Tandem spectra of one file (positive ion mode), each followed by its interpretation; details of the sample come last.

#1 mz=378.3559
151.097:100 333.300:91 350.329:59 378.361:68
Likely formula C21H44O4 ([M+NH4]+, ion C21H48NO4+). Eluted at 139 s.
Chance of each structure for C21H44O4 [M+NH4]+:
  2-[2-(2-pentadecoxyethoxy)ethoxy]ethanol, CCCCCCCCCCCCCCCOCCOCCOCCO (0.42)
  not listed (0.58)
Annotated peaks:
  378.361 C21H48NO4+ precursor
  333.300 C19H41O4+
  151.097 C6H15O4+

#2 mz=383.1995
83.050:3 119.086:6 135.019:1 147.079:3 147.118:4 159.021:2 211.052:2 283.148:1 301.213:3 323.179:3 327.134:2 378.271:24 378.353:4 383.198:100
Mass differences fit C2H4O2 to 323.179. Fragments with one fitting formula: 147.118 C11H15+, 119.086 C9H11+, 83.050 C5H7O+. Eluted at 139 s.

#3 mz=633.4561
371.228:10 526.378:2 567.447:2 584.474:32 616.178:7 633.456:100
Tentative composition C32H66NaO10+. Another ion of the same compound would help confirm this. Eluted at 141 s.

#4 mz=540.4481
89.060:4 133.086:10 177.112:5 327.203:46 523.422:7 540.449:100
Likely formula C28H58O8 ([M+NH4]+, ion C28H62NO8+). Eluted at 143 s.
Chance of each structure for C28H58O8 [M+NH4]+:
  CCCCCCCCCCCCCCOCCOCCOCCOCCOCCOCCOCCO (0.26)
  CCCCCCCCCCCCC(C)OCCOCCOCCOCCOCCOCCOCCO (in silico) (0.06)
  not listed (0.68)
Annotated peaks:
  540.449 C28H62NO8+ precursor
  523.422 C28H59O8+
  327.203 C14H31O8+

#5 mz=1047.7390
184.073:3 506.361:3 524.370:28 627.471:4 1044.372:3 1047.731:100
Ion formula C52H109N2O14P2+; adduct and structure open. Eluted at 146 s.

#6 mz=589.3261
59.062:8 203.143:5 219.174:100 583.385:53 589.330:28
Tentative composition C35H45N2O6+. Another ion of the same compound would help confirm this. Eluted at 156 s.
Annotated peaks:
  589.330 C35H45N2O6+ precursor
  219.174 C15H23O+
  203.143 C14H19O+

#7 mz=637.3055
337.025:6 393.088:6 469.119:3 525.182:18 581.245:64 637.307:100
Tentative composition C33H51O8P2+. Another ion of the same compound would help confirm this. Eluted at 157 s.
Annotated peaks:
  637.307 C33H51O8P2+ precursor
  581.245 C29H43O8P2+
  525.182 C25H35O8P2+
  469.119 C21H27O8P2+
  393.088 C15H23O8P2+

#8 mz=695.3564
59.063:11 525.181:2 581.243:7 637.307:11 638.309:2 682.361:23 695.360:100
Tentative composition C35H57N2O8P2+. Another ion of the same compound would help confirm this. Eluted at 159 s.

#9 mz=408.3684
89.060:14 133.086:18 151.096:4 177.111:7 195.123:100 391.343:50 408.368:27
[M+NH4]+ of C22H46O5; a weak lead is 2-[2-[2-(2-tetradecoxyethoxy)ethoxy]ethoxy]ethanol, CCCCCCCCCCCCCCOCCOCCOCCOCCO or something close to it. Eluted at 160 s.
Chance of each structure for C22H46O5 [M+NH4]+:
  2-[2-[2-(2-tetradecoxyethoxy)ethoxy]ethoxy]ethanol, CCCCCCCCCCCCCCOCCOCCOCCOCCO (0.51)
  not listed (0.49)
Annotated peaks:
  408.368 C22H50NO5+ precursor
  391.343 C22H47O5+
  195.123 C8H19O5+
  151.096 C6H15O4+

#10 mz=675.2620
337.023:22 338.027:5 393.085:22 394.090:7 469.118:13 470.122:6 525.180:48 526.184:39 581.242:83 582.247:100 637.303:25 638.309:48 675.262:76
Tentative composition C33H50KO8P2+. Eluted at 160 s.
Chance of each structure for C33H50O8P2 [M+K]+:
  CC(C)(C)c1ccc(OP2(=O)OCC3(CO2)COP(=O)(Oc2ccc(C(C)(C)C)cc2C(C)(C)C)OC3)c(C(C)(C)C)c1 (0.35)
  not listed (0.65)

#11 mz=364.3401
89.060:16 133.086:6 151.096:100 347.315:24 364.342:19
[M+NH4]+ of C20H42O4; probably 2-[2-(2-tetradecoxyethoxy)ethoxy]ethanol, CCCCCCCCCCCCCCOCCOCCOCCO or a near isomer. Class: Organooxygen compounds. Eluted at 166 s.
Chance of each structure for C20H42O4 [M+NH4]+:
  2-[2-(2-tetradecoxyethoxy)ethoxy]ethanol, CCCCCCCCCCCCCCOCCOCCOCCO (0.72)
  not listed (0.28)
Annotated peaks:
  364.342 C20H46NO4+ precursor
  347.315 C20H43O4+
  151.096 C6H15O4+

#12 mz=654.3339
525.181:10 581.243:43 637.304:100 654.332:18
Tentative composition C33H54NO8P2+. Eluted at 167 s.
Chance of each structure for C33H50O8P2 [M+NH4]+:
  CC(C)(C)c1ccc(OP2(=O)OCC3(CO2)COP(=O)(Oc2ccc(C(C)(C)C)cc2C(C)(C)C)OC3)c(C(C)(C)C)c1 (0.38)
  not listed (0.62)
Annotated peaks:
  654.332 C33H54NO8P2+ precursor
  637.304 C33H51O8P2+
  581.243 C29H43O8P2+
  525.181 C25H35O8P2+

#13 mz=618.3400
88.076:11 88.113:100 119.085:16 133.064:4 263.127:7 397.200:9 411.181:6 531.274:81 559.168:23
Fragments with one fitting formula: 119.085 C9H11+, 88.113 C5H14N+, 88.076 C4H10NO+. Ranked ion formulas (unconfirmed): C30H53NO10P+ (83% of fragment height). Eluted at 169 s.

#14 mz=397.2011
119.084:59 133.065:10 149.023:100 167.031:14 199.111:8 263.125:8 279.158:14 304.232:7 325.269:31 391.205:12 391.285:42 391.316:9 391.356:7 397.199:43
Likely formula C24H28O5 ([M+H]+, ion C24H29O5+). This scan alone may not settle the call. Eluted at 170 s.
Chance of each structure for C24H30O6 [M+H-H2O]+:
  Dimethyldibenzylidene sorbitol, Cc1ccc(C2OC3COC(c4ccc(C)c(C)c4)OC3C(C(O)CO)O2)cc1C (0.17)
  Cc1ccc(C)c(C2OC3COC(c4cc(C)ccc4C)OC3C(C(O)CO)O2)c1 (0.04)
  not listed (0.79)
Annotated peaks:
  397.199 C24H29O5+ precursor
  279.158 C16H23O4+
  199.111 C14H15O+
  149.023 C8H5O3+
  133.065 C9H9O+
  119.084 C9H11+

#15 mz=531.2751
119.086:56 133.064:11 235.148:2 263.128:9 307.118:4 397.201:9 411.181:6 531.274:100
Fragments with one fitting formula: 119.086 C9H11+. Ranked ion formulas (unconfirmed): C33H39O6+ (100% of fragment height); C26H44O9P+ (100% of fragment height). Eluted at 171 s.

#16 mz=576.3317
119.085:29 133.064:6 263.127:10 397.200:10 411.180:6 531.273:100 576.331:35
Mass differences fit C2H7N to 531.273. Fragments with one fitting formula: 119.085 C9H11+. Ranked ion formulas (unconfirmed): C28H51NO9P+ (100% of fragment height); C35H46NO6+ (100% of fragment height). Eluted at 171 s.

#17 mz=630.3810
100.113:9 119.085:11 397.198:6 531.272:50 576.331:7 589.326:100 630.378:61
Fragments with one fitting formula: 119.085 C9H11+, 100.113 C6H14N+. Eluted at 172 s.

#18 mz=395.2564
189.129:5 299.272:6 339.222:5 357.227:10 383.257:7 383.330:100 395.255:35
Tentative composition C21H40KO4+. Another ion of the same compound would help confirm this. Some main peaks are unassigned, so the spectrum may be mixed. Eluted at 177 s.

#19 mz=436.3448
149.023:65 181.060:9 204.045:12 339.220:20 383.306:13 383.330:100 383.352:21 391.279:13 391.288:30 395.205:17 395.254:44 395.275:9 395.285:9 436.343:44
Tentative composition C26H46NO4+. This scan alone may not settle the call. Some main peaks are unassigned, so the spectrum may be mixed. Eluted at 178 s.

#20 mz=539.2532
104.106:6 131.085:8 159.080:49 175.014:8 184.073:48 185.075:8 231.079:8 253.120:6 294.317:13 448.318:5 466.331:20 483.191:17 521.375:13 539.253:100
Mass differences fit C4H8 to 483.191. Fragments with one fitting formula: 131.085 C10H11+, 104.106 C5H14NO+. Eluted at 178 s.

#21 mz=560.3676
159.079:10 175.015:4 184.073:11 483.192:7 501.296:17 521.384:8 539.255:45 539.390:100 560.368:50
Tentative composition C27H56NNaO7P+. This scan alone may not settle the call. Some main peaks are unassigned, so the spectrum may be mixed. Eluted at 179 s.

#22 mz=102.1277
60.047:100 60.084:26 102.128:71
Tentative composition C6H16N+. Some main peaks are unassigned, so the spectrum may be mixed. Eluted at 182 s.

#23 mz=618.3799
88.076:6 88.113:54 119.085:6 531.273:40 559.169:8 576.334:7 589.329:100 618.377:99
Fragments with one fitting formula: 88.113 C5H14N+, 88.076 C4H10NO+. Eluted at 184 s.

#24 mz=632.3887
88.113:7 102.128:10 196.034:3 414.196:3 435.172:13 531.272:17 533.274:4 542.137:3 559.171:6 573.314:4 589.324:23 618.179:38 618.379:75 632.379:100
Fragments with one fitting formula: 102.128 C6H16N+, 88.113 C5H14N+. Eluted at 185 s.

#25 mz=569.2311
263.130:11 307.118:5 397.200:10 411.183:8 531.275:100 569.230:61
Tentative composition C33H38KO6+. Another ion of the same compound would help confirm this. Some main peaks are unassigned, so the spectrum may be mixed. Eluted at 186 s.

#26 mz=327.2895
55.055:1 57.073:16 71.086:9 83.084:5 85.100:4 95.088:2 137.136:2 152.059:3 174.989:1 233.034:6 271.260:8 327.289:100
Tentative composition C20H39O3+. This scan alone may not settle the call. Eluted at 190 s.

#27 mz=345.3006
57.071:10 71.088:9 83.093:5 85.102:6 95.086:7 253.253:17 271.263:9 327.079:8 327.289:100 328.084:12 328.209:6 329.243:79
A weak lead: MG 17:0, C20H40O4, [M+H]+. Eluted at 191 s.
Annotated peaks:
  327.289 C20H39O3+
  271.263 C17H35O2+
  253.253 C17H33O+
  95.086 C7H11+
  85.102 C6H13+
  57.071 C4H9+

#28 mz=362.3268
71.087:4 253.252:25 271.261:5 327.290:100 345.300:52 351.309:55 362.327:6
Likely the lipid MG 17:0 (C20H40O4, [M+NH4]+). Eluted at 191 s.
Annotated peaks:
  362.327 C20H44NO4+ precursor
  345.300 C20H41O4+
  327.290 C20H39O3+
  271.261 C17H35O2+
  253.252 C17H33O+

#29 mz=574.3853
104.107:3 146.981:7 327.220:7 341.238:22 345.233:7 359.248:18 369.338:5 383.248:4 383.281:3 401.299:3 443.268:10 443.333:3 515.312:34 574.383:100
Likely formula C28H58NO7P ([M+Na]+, ion C28H58NNaO7P+). Eluted at 192 s.

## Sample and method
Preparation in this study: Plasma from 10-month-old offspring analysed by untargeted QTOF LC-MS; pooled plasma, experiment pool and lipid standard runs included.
Run details: run type: pooled QC
Project: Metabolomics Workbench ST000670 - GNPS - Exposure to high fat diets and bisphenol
